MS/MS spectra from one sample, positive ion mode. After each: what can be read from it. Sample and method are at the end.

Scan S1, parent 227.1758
83.0651/1
84.9595/1
90.9766/12
96.0809/17 C6H10N+ (loss of C6H13NO2)
110.9621/1
113.1071/1 C6H13N2+ (loss of C6H10O2)
114.0914/11 C6H12NO+ (loss of C6H11NO)
121.0760/4 C7H9N2+ (loss of C5H14O2)
138.0267/1
149.0710/2
163.0030/2
163.0867/5
167.0542/2
191.0815/8
203.9378/2
209.0923/9
209.1651/20 C12H21N2O+ (loss of H2O)
227.1756/100 precursor
Best ion formula, uncertain: C12H23N2O2+. The call may need more than this one scan. It comes off at 3.9 min.

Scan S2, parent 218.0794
100.0396/7 C4H6NO2+ (loss of C6H7NaO)
101.0231/24 C4H5O3+ (loss of C6H8NNa)
118.0865/6
129.0555/6 C6H9O3+ (loss of C4H4NNa)
141.0914/5 C8H13O2+ (loss of C2NNaO)
152.9487/5
154.0862/35 C8H12NO2+ (loss of C2HNaO)
172.0967/11
176.9719/13
194.9435/10
200.0919/9
218.0790/100 precursor
Best ion formula, uncertain: C10H13NNaO3+. It comes off at 4.2 min.
Possible structures for C10H13NO3 [M+Na]+ (probability): N-Acetyldopamine, CC(=O)NCCc1ccc(O)c(O)c1 30% | none of these 70%

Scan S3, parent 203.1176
84.9598/5
85.0650/13 C5H9O+ (loss of C7H6N2)
95.0491/1
102.9707/1
107.0492/1
109.0761/34 C6H9N2+ (loss of C6H6O)
113.0597/11
114.9561/1
116.0021/1
131.0701/3
143.9966/2
162.0077/8
203.1179/100 precursor
Best ion formula, uncertain: C12H15N2O+. It comes off at 4.8 min.

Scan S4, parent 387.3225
97.0759/2
113.0706/1
115.0867/100 C5H11N2O+
116.0704/8 C5H10NO2+
125.0965/1
133.0969/2
141.0660/2
185.0032/1
333.2896/2
342.0933/2
351.3019/11 C21H39N2O2+ (loss of 2 H2O)
359.6845/1
369.3098/12 C21H41N2O3+ (loss of H2O)
387.3218/6 precursor
Tentatively 3-hydroxyhexadecanoyl ornithine, CCCCCCCCCCCCCC(O)CC(=O)NC(CCCN)C(=O)O or a related isomer (C21H42N2O4, [M+H]+). Likely class: Carboxylic acids and derivatives. It comes off at 14.1 min.
Possible structures for C21H42N2O4 [M+H]+ (probability): 3-hydroxyhexadecanoyl ornithine, CCCCCCCCCCCCCC(O)CC(=O)NC(CCCN)C(=O)O 55% | none of these 45%

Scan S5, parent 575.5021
79.0547/8 C6H7+
81.0700/58 C6H9+
82.0332/5
83.0858/21 C6H11+
85.1015/22 C6H13+
95.0856/55 C7H11+
97.1013/13 C7H13+
98.8968/5
102.9209/6
106.8439/5
109.1011/31 C8H13+
119.0853/7 C9H11+
119.9760/6
123.1167/10 C9H15+
133.1003/7
151.1481/6 C11H19+
162.1487/6
236.1629/7
239.2378/6 C16H31O+
314.2771/21
560.8485/6
575.5049/100 precursor
Best ion formula, uncertain: C37H67O4+. It comes off at 16.5 min.

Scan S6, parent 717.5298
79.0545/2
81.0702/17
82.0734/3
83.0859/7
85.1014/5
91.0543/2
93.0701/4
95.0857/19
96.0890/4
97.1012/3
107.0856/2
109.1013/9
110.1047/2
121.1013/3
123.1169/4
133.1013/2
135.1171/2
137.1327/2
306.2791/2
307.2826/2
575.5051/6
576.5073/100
Best ion formula, uncertain: C39H75NO8P+. What was isolated is the M+1 isotope of that ion. It comes off at 17.4 min.

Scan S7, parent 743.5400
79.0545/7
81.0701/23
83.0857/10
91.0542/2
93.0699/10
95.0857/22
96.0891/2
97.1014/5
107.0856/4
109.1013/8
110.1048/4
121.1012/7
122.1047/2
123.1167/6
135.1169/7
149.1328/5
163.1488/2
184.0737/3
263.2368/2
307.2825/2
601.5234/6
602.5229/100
Composition C41H77NO8P+; not identified further. Likely class: Glycerophospholipids. What was isolated is the M+1 isotope of that ion. It comes off at 17.6 min.

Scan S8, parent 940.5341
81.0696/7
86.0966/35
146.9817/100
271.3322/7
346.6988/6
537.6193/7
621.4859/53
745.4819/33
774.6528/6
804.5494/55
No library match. Formula: undetermined. Fragments with one fitting formula: 86.0966 C5H12N+, 81.0696 C6H9+. Possible markers: 86.0966 (leucine or isoleucine immonium). It comes off at 17.7 min.

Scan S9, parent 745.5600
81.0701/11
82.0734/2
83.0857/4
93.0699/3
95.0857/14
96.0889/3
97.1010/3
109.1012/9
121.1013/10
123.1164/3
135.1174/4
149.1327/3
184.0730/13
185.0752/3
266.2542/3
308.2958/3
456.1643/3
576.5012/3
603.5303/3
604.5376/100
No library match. Formula: undetermined. Fragments with one fitting formula: 121.1013 C9H13+, 109.1012 C8H13+, 95.0857 C7H11+, 81.0701 C6H9+. It comes off at 17.9 min.

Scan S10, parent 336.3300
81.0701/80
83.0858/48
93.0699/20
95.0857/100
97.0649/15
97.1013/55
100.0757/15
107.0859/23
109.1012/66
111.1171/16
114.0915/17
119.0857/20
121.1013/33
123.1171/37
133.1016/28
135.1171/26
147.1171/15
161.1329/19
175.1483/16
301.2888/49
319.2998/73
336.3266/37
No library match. Formula: undetermined. Fragments with one fitting formula: 135.1171 C10H15+, 133.1016 C10H13+, 123.1171 C9H15+, 121.1013 C9H13+, 119.0857 C9H11+, 111.1171 C8H15+, 109.1012 C8H13+, 107.0859 C8H11+, 97.1013 C7H13+, 95.0857 C7H11+, 93.0699 C7H9+, 83.0858 C6H11+, 81.0701 C6H9+. It comes off at 18.2 min.

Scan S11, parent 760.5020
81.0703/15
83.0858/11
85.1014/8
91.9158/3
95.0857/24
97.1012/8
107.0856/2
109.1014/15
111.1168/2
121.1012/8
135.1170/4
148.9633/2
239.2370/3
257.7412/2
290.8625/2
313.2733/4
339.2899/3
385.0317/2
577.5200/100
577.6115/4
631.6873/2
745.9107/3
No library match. Formula: undetermined. Fragments with one fitting formula: 121.1012 C9H13+, 109.1014 C8H13+, 97.1012 C7H13+, 95.0857 C7H11+, 85.1014 C6H13+, 83.0858 C6H11+, 81.0703 C6H9+. It comes off at 18.3 min.

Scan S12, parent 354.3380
81.0702/58 C6H9+
83.0858/75 C6H11+
95.0855/61 C7H11+
97.1012/100 C7H13+
103.0756/29 C5H11O2+
109.1013/28 C8H13+
111.1169/50 C8H15+
121.1006/7 C9H13+
123.1167/10 C9H15+
125.1324/11 C9H17+
147.1171/13 C11H15+
149.1322/10 C11H17+
151.1479/8 C11H19+
155.1434/7 C10H19O+ (loss of C12H25NO)
163.1494/7
175.1484/12 C13H19+ (loss of C9H25NO2)
193.1578/8 C13H21O+ (loss of C9H23NO)
301.2899/8 C22H37+ (loss of 2 H2O + NH3)
309.3148/22 C21H41O+ (loss of CH3NO)
319.2991/35 C22H39O+ (loss of H2O + NH3)
337.3086/12 C22H41O2+ (loss of NH3)
354.3358/43 precursor
Composition C22H44NO2+; not identified further. A better scan would help confirm this. It comes off at 19.0 min.

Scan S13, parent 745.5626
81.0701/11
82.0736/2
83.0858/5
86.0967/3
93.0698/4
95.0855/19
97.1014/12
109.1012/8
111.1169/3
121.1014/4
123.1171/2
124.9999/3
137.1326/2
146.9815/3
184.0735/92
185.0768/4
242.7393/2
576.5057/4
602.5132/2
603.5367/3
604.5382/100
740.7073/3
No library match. Formula: undetermined. Fragments with one fitting formula: 109.1012 C8H13+, 97.1014 C7H13+, 95.0855 C7H11+, 81.0701 C6H9+. It comes off at 19.2 min.

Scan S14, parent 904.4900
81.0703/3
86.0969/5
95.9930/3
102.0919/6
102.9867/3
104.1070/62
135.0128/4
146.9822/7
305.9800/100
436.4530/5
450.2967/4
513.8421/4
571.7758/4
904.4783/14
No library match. Formula: undetermined. Fragments with one fitting formula: 104.1070 C5H14NO+, 102.0919 C5H12NO+. Possible markers: 104.1070 (choline). It comes off at 19.3 min.

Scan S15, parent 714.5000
79.0546/4 C6H7+
81.0701/26 C6H9+
91.0546/4
93.0700/10 C7H9+
95.0856/25 C7H11+
97.1011/3
109.1012/13 C8H13+
119.0855/5 C9H11+
121.1013/5 C9H13+
123.1169/3
133.1012/5 C10H13+
149.1325/4
155.0111/3
161.1326/3
163.1483/3
165.1636/3
182.9675/2
263.2369/4
271.8524/3
467.0355/3
474.1736/3
599.5034/100
Tentatively the lipid PE 32:0 (C37H74NO8P, [M+Na]+). This ion alone may not settle the call. It comes off at 19.4 min.

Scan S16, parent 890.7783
81.0702/48 C6H9+
83.0856/27 C6H11+
93.0700/11 C7H9+
95.0856/52 C7H11+
97.1013/11 C7H13+
107.0856/8 C8H11+
109.1012/39 C8H13+
111.1170/9 C8H15+
121.1011/31 C9H13+
123.1166/8 C9H15+
135.1172/21 C10H15+
146.9820/6
149.1326/9 C11H17+
265.2513/9 C18H33O+
370.9449/6
573.4847/10
577.5166/63 C37H69O4+
591.4978/100 C37H67O5+
601.5195/10 C39H69O4+
603.5339/44 C39H71O4+
617.5098/26
805.5464/7
Best ion formula, uncertain: C55H104NO7+. It comes off at 19.8 min.

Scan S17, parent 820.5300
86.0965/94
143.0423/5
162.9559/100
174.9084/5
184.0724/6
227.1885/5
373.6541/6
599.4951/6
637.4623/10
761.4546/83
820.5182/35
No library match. Formula: undetermined. Precursor loses C3H9N to 761.4546. Fragments with one fitting formula: 86.0965 C5H12N+. It comes off at 19.9 min.

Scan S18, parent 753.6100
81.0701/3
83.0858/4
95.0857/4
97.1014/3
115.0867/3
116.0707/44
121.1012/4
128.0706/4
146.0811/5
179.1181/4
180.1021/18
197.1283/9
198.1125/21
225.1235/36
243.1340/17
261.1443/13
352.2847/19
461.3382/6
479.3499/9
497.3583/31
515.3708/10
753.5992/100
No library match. Formula: undetermined. Fragments with one fitting formula: 146.0811 C6H12NO3+, 121.1012 C9H13+, 116.0707 C5H10NO2+, 115.0867 C5H11N2O+, 97.1014 C7H13+, 95.0857 C7H11+, 83.0858 C6H11+, 81.0701 C6H9+. It comes off at 19.9 min.

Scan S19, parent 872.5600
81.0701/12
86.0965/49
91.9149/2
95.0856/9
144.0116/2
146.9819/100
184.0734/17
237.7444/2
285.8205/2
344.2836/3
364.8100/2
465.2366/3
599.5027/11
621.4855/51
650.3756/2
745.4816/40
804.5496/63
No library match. Formula: undetermined. Fragments with one fitting formula: 95.0856 C7H11+, 86.0965 C5H12N+, 81.0701 C6H9+. It comes off at 20.0 min.

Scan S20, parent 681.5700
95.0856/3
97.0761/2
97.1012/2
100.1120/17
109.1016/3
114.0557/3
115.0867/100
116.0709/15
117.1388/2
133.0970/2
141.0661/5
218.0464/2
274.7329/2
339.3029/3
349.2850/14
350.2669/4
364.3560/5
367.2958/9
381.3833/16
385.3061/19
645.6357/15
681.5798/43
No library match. Tentative formulas, best first: C40H78N2O4P+ 0.09. Fragments with one fitting formula: 116.0709 C5H10NO2+, 115.0867 C5H11N2O+, 100.1120 C6H14N+. It comes off at 20.3 min.

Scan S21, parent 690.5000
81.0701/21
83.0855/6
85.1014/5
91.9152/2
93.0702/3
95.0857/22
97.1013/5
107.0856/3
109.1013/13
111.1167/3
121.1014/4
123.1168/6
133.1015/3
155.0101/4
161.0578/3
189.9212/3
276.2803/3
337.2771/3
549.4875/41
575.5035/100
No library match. Tentative formulas, best first: C37H74NO6P2+ 0.36. Fragments with one fitting formula: 123.1168 C9H15+, 109.1013 C8H13+, 97.1013 C7H13+, 95.0857 C7H11+, 83.0855 C6H11+, 81.0701 C6H9+. It comes off at 20.4 min.

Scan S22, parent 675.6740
79.9188/6
81.0699/9 C6H9+
83.0857/14 C6H11+
84.9711/6
97.1012/14 C7H13+
109.1012/11 C8H13+
114.0916/9 C6H12NO+
121.1009/8 C9H13+
127.1416/6
216.0737/6
219.1608/6
264.0911/6
303.3041/12 C22H39+
321.3150/29 C22H41O+
338.3418/100 C22H44NO+
350.9800/6
376.6717/7
448.5155/7
Tentatively the lipid FA 22:1 amide (C22H43NO, [2M+H]+). This ion alone may not settle the call. It comes off at 20.5 min.

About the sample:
Species: Serratia plymuthica
Mass spectrometer: Q-Exactive
Preparation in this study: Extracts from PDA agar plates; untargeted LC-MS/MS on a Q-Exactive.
Medium: PDA agar
Treatment: monoculture
Study: Fusarium - Serratia Interaction
MassIVE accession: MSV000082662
